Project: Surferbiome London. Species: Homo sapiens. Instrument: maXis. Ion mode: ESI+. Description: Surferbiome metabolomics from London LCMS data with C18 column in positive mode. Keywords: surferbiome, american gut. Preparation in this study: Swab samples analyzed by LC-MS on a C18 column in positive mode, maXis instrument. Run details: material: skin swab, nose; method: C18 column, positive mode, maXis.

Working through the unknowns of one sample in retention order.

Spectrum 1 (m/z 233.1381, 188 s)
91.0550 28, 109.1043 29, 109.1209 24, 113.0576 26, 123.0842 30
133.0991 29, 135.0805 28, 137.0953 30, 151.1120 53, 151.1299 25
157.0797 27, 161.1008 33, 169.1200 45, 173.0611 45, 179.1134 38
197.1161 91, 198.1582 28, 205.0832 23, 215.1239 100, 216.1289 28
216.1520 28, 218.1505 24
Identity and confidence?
Ion formula C11H21O5+; adduct and structure open. A better scan would help confirm this. Some main peaks are unassigned, so the spectrum may be mixed.

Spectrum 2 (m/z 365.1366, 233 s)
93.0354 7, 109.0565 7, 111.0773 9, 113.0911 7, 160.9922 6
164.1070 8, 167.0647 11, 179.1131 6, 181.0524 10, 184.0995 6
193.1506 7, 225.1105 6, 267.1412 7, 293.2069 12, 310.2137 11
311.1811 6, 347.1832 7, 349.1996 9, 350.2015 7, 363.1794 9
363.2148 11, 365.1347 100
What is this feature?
Tentative composition C20H22NaO5+. A better scan would help confirm this.

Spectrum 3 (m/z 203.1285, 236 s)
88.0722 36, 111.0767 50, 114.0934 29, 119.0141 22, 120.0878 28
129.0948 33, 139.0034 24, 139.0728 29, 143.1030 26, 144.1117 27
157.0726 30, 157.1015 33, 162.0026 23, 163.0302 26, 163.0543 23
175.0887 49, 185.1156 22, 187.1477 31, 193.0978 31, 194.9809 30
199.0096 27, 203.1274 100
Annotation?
Ion formula C10H19O4+; adduct and structure open. A better scan would help confirm this. Some main peaks are unassigned, so the spectrum may be mixed.

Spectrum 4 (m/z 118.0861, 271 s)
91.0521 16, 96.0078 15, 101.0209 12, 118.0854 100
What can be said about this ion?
Tentative composition C5H12NO2+.

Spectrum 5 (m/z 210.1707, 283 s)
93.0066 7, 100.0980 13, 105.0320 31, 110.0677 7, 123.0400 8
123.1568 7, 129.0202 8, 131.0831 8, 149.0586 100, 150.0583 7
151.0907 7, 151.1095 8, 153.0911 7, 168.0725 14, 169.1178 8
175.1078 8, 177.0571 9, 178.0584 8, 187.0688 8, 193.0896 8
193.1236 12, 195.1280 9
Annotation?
Formula: undetermined. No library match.

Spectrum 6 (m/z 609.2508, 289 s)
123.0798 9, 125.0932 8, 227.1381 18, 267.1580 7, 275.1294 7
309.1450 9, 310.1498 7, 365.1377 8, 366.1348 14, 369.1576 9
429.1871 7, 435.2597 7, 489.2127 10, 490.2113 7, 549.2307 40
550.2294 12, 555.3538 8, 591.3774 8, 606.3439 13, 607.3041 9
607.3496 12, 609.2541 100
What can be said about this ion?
Precursor loses C6H12O6 to 429.1871. Formula: undetermined. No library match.

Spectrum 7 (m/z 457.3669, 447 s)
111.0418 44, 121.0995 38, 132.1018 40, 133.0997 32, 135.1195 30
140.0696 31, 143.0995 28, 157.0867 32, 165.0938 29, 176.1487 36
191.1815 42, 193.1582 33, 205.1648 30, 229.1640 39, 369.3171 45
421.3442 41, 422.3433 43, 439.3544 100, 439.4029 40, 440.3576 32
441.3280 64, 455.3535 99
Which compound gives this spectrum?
Ion formula C30H49O3+; adduct and structure open.

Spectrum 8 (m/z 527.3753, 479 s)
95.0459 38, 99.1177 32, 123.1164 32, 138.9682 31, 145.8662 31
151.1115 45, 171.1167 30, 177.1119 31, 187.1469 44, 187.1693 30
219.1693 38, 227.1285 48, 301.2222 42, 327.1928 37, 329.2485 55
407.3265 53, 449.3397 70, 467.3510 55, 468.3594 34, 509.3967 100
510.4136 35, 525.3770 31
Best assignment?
Precursor loses C2H4O2 to 467.3510. By mass alone: 171.1167 C13H15+, 151.1115 C10H15O+, 123.1164 C9H15+. Formula: undetermined. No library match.
